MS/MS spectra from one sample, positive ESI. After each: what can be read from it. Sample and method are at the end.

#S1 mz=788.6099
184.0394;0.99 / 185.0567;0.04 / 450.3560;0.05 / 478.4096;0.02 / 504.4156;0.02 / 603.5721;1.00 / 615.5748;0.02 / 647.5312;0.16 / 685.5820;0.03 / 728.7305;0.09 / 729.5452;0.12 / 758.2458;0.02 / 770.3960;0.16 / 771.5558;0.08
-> Tentatively the lipid PC 36:1 (C44H86NO8P, [M+H]+). Eluted at 1765 s.

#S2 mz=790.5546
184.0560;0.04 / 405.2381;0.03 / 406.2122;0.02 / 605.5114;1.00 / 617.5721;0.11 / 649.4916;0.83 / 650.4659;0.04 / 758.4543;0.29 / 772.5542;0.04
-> Tentative composition C42H81NO10P+. This scan alone may not settle the call. Eluted at 1982 s.
Annotated peaks: 605.5114 C38H69O5+ | 649.4916 C39H70O5P+

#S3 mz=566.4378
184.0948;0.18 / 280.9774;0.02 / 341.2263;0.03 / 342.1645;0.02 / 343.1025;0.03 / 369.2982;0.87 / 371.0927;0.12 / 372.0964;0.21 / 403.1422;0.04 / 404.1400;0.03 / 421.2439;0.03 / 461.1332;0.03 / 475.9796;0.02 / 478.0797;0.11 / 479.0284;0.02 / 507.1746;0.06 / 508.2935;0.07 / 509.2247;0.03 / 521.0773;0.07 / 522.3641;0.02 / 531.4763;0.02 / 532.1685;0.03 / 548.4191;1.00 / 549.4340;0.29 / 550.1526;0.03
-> Tentative composition C33H60NO6+. Eluted at 2030 s.

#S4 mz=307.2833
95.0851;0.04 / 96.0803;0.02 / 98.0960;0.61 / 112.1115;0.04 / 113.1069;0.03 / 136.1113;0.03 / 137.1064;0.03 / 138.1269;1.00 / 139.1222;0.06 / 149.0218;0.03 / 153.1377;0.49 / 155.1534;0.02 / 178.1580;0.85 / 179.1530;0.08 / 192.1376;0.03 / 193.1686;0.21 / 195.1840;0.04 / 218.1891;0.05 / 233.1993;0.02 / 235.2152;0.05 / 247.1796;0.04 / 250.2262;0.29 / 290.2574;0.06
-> Tentatively CCC1CC(=NN=C2CC(C)(C)NC(C)(C)C2)CC(C)(C)N1 or a related isomer (C18H34N4, [M+H]+). Eluted at 1623 s.
Chance of each structure for C18H34N4 [M+H]+: CC1(C)CC(=NN=C2CC(C)(C)NC(C)(C)C2)CC(C)(C)N1: 0.22 | CCC1CC(=NN=C2CC(C)(C)NC(C)(C)C2)CC(C)(C)N1: 0.09 | other: 0.69
Annotated peaks: 98.0960 C6H12N+ | 112.1115 C7H14N+ | 138.1269 C9H16N+ | 139.1222 C8H15N2+ | 153.1377 C9H17N2+ | 178.1580 C12H20N+ | 179.1530 C11H19N2+ | 193.1686 C12H21N2+ | 195.1840 C12H23N2+ | 218.1891 C15H24N+ | 235.2152 C15H27N2+ | 250.2262 C15H28N3+ | 290.2574 C18H32N3+

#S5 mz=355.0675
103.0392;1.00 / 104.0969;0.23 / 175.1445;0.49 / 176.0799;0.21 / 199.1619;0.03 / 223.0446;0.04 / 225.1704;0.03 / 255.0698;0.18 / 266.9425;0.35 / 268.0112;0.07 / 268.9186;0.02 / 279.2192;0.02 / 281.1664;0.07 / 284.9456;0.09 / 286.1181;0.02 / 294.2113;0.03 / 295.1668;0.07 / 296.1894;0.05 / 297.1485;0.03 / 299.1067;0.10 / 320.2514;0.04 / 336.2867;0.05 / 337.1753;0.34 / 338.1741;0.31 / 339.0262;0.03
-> Likely siloxane background ion. This scan alone may not settle the call. Eluted at 1736 s.

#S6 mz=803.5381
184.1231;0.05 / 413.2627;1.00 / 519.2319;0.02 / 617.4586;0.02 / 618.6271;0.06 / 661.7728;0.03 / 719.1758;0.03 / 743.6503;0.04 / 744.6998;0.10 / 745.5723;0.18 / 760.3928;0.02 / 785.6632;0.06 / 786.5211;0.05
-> Tentative composition C48H76NaO8+. Eluted at 1899 s.
Annotated peaks: 413.2627 C24H38NaO4+

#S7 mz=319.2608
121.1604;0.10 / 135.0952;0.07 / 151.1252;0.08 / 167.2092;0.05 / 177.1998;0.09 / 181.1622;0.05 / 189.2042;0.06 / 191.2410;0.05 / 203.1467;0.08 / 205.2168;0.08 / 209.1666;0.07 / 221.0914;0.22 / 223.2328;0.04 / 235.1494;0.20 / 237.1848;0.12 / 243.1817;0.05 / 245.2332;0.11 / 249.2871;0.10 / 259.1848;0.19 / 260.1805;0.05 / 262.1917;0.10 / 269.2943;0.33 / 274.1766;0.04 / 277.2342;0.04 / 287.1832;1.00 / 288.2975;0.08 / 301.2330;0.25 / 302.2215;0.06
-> Tentative composition C21H35O2+. Much of the strong signal is not assigned to this ion. Eluted at 1932 s.

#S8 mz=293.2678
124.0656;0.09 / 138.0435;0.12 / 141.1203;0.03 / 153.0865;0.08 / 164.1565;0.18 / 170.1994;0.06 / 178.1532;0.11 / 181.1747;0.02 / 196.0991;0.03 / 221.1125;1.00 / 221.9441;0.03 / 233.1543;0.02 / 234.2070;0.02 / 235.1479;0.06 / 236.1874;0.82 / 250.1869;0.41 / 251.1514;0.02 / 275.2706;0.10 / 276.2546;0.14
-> Composition C17H33N4+; not identified further. This scan alone may not settle the call. Much of the strong signal is not assigned to this ion. Eluted at 1608 s.

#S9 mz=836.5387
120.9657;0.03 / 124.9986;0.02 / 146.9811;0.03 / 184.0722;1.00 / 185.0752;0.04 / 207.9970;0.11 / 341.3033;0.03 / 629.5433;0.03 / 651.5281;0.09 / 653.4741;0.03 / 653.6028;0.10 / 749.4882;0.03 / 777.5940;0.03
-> Ion C46H79NO10P+, likely [M+H]+ of C46H78NO10P; structure open. Likely class: Glycerophospholipids. Eluted at 1660 s.
Annotated peaks: 184.0722 C5H15NO4P+

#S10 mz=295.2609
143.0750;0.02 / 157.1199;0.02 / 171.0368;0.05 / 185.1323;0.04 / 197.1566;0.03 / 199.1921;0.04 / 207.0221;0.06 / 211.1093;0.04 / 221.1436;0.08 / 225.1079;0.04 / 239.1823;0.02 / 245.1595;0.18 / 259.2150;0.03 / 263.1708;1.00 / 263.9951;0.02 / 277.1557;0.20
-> Composition C19H35O2+; not identified further. This scan alone may not settle the call. Much of the strong signal is not assigned to this ion. Eluted at 1966 s.

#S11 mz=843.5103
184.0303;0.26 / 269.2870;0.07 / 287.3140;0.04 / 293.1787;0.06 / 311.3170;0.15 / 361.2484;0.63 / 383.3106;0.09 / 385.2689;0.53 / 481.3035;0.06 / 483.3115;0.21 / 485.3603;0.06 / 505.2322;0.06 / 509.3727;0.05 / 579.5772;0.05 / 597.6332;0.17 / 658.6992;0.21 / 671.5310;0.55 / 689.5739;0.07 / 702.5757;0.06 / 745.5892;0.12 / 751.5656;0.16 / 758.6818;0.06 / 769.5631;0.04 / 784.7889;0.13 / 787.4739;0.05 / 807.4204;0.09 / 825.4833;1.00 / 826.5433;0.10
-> Tentative composition C48H76O10P+. Eluted at 2024 s.

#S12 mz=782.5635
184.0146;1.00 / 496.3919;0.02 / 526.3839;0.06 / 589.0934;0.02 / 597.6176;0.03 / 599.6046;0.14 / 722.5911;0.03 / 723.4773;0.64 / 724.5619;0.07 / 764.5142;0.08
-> Ion C44H81NO8P+, likely [M+H]+ of C44H80NO8P; structure open. Likely class: Glycerophospholipids. Eluted at 1716 s.
Annotated peaks: 184.0146 C7H7NO3P+ | 526.3839 C26H57NO7P+ | 724.5619 C42H79NO6P+

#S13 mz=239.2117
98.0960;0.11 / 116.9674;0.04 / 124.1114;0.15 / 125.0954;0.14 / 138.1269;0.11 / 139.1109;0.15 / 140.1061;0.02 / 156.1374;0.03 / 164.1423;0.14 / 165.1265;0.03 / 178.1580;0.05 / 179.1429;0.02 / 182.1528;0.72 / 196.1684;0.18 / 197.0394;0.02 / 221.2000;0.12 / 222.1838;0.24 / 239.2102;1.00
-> Ion C14H27N2O+, likely [M+H]+ of C14H26N2O; structure open. Eluted at 2075 s.
Annotated peaks: 98.0960 C6H12N+ | 124.1114 C8H14N+ | 125.0954 C8H13O+ | 138.1269 C9H16N+ | 139.1109 C9H15O+ | 164.1423 C11H18N+ | 165.1265 C11H17O+ | 178.1580 C12H20N+ | 182.1528 C11H20NO+ | 196.1684 C12H22NO+ | 221.2000 C14H25N2+ | 222.1838 C14H24NO+ | 239.2102 C14H27N2O+ (precursor)

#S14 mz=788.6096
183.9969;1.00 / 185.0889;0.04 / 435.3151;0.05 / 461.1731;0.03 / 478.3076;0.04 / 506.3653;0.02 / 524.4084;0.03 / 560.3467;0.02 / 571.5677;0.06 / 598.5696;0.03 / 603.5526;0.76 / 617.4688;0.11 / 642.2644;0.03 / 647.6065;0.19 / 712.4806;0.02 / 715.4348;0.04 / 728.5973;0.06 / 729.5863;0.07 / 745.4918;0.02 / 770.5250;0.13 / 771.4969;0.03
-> Tentative composition C44H87NO8P+. Much of the strong signal is not assigned to this ion. Eluted at 2071 s.

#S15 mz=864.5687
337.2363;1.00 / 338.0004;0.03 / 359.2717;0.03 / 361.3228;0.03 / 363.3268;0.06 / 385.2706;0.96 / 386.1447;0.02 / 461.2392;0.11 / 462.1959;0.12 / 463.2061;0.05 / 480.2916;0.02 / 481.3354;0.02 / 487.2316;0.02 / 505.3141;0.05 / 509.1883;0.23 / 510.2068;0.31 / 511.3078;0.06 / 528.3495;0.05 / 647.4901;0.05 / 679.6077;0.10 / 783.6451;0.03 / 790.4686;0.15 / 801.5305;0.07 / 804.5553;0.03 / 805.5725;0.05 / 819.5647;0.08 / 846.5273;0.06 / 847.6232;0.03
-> Tentative composition C48H83NO10P+. Eluted at 2054 s.
Annotated peaks: 337.2363 C20H33O4+ | 505.3141 C29H45O7+ | 509.1883 C25H34O9P+ | 805.5725 C47H82O8P+

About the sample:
Source: Mus musculus
Method: LC-MS/MS lipidomics, HSS T3 column, Velos Orbitrap, positive mode
Material: lung
Strain: C57BL/6J
Data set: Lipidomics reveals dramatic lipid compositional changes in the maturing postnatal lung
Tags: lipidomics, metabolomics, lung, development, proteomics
